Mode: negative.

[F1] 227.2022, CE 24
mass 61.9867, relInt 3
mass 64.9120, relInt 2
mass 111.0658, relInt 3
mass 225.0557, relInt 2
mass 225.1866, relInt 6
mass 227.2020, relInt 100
Ion formula C14H27O2-; adduct and structure open. Eluted at 6.9 min.

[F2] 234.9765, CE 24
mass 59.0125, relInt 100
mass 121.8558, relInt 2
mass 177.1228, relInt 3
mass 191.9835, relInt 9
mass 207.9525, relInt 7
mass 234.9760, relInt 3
Ranked ion formulas (unconfirmed): C6H4ClN2O6- (score 0.69, explains 58%). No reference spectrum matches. Eluted at 6.9 min.

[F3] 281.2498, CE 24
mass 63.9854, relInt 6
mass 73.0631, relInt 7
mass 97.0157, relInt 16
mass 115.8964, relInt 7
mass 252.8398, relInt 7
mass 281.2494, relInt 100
Tentative composition C18H33O2-. A better scan would help confirm this. Eluted at 6.9 min.

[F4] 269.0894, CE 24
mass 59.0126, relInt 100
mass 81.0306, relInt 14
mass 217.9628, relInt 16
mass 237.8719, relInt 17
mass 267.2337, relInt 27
Ranked ion formulas (unconfirmed): C10H13N4O5- (score 0.11, explains 51%). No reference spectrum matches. The spectrum may be mixed. Eluted at 6.9 min.

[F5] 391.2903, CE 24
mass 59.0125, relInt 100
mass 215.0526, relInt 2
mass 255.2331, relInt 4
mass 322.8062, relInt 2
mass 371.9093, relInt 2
Ranked ion formulas (unconfirmed): C21H43O4S- (score 0.25, explains 58%). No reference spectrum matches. Eluted at 7.0 min.

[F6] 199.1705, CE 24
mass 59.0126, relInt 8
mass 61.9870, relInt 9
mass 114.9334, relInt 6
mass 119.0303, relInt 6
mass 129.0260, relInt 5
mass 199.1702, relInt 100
Tentative composition C12H23O2-. Eluted at 7.0 min.

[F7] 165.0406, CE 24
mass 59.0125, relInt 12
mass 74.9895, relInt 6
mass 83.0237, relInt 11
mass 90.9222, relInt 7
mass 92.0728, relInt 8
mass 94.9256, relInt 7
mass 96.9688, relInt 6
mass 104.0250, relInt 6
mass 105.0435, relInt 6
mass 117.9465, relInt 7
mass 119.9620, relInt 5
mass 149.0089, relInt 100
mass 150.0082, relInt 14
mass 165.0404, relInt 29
Formula: undetermined. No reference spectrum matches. Eluted at 7.0 min.

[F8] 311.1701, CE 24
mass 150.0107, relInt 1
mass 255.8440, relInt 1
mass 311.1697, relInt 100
Tentative composition C17H27O3S-. A better scan would help confirm this. Eluted at 7.0 min.

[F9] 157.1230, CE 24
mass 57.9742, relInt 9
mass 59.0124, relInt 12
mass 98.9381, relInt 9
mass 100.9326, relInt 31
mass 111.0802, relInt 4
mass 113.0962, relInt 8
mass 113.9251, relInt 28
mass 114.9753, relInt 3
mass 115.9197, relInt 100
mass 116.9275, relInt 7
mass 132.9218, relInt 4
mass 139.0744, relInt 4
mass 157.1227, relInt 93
Tentative composition C9H17O2-. Much of the strong signal is not assigned to this ion. The spectrum may be mixed. Eluted at 7.0 min.

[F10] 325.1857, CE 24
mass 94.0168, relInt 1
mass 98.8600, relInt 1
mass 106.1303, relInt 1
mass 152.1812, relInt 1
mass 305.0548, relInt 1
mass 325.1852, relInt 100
Tentative composition C18H29O3S-. A better scan would help confirm this. Eluted at 7.1 min.

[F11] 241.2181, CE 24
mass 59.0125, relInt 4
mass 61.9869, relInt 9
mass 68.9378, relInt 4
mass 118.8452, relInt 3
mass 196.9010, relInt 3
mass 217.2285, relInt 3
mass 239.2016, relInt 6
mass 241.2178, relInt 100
Tentative composition C15H29O2-. A better scan would help confirm this. Eluted at 7.2 min.

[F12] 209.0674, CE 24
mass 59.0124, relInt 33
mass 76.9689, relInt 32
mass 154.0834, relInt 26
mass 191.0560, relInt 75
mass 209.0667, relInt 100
Reads as inorganic or metal-containing ion. A better scan would help confirm this. Confidence 0.78. Eluted at 7.2 min.

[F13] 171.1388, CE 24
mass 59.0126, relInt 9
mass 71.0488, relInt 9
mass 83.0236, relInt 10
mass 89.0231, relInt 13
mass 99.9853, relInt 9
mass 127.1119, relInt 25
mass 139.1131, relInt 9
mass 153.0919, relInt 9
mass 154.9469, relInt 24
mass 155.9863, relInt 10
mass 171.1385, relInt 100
Tentative composition C10H19O2-. A better scan would help confirm this. The spectrum may be mixed. Eluted at 7.2 min.

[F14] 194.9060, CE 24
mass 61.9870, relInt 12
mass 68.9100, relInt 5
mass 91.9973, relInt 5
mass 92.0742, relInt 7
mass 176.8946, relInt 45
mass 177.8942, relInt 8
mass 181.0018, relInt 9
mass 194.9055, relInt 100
Reads as inorganic or metal-containing ion. Confidence 0.80. Eluted at 7.2 min.

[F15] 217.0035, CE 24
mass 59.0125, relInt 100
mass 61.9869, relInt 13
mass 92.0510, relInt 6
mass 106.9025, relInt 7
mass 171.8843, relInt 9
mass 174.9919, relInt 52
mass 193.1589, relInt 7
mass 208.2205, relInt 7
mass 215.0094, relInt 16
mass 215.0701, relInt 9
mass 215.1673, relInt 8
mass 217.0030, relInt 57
Precursor loses C2H2O to 174.9919. Ranked ion formulas (unconfirmed): C4H11O6P2- (score 0.37, explains 39%). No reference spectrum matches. Eluted at 7.2 min.

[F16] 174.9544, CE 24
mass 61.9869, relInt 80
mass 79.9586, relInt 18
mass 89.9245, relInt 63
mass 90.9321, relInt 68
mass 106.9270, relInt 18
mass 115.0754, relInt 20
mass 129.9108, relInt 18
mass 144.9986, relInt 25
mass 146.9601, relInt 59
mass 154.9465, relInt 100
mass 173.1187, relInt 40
Reads as inorganic or metal-containing ion. Confidence 0.80. Eluted at 7.3 min.

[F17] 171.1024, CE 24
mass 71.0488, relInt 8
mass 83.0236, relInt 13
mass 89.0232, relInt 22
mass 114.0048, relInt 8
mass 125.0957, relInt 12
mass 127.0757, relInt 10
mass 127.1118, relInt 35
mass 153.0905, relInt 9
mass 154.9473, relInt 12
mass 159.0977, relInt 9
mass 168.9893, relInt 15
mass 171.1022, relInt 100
Tentative composition C9H15O3-. The call may need more than this one scan. The spectrum may be mixed. Eluted at 7.3 min.

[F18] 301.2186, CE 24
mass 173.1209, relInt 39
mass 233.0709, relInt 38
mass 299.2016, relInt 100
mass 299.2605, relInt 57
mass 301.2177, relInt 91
Ion formula C20H29O2-; adduct and structure open. A better scan would help confirm this. Eluted at 7.3 min.

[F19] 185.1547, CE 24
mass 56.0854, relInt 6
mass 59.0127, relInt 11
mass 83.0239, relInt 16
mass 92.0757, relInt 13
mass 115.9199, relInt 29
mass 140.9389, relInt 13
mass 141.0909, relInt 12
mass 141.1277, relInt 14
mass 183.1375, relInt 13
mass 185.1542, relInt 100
Tentative composition C11H21O2-. A better scan would help confirm this. The spectrum may be mixed. Eluted at 7.4 min.

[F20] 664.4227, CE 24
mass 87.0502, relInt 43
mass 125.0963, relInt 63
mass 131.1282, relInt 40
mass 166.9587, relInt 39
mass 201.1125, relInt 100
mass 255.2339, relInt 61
A weak lead: PC 25:1;O2, C33H64NO10P, [M-H]-. Confidence 0.54. Eluted at 7.4 min.
Peak assignments: 125.0963 = C8H13O- | 201.1125 = C10H17O4- | 255.2339 = C16H31O2-

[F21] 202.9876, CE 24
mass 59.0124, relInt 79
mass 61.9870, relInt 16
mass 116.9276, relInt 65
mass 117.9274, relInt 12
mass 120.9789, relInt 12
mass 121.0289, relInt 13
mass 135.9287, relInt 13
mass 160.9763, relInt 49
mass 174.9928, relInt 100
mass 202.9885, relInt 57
Precursor loses CO to 174.9928, C2H2O to 160.9763. Formula: undetermined. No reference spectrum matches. Eluted at 7.4 min.

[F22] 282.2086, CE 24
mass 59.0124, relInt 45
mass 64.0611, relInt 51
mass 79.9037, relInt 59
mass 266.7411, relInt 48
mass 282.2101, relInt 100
Ion formula C16H28NO3-; adduct and structure open. A better scan would help confirm this. Eluted at 7.5 min.

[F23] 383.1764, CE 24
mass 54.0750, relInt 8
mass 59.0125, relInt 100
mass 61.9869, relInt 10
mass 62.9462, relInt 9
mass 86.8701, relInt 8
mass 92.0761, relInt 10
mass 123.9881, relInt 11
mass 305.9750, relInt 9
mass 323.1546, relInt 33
Precursor loses C2H4O2 to 323.1546. Formula: undetermined. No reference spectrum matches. Eluted at 7.5 min.

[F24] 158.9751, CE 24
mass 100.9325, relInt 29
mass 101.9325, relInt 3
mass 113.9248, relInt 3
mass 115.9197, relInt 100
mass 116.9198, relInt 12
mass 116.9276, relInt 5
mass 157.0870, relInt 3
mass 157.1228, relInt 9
Reads as inorganic or metal-containing ion. Confidence 0.80. Eluted at 7.5 min.

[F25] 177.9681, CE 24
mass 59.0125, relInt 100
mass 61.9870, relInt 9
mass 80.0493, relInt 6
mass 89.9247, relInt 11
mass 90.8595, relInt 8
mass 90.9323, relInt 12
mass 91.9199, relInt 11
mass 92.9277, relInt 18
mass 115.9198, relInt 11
Reads as inorganic or metal-containing ion. Confidence 0.80. Eluted at 7.5 min.

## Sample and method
Source: Homo sapiens
MS platform: Thermo Q Exactive Orbitrap
Material: cultured cells
Genotype: IFITM3 overexpression
Strain: K562
Run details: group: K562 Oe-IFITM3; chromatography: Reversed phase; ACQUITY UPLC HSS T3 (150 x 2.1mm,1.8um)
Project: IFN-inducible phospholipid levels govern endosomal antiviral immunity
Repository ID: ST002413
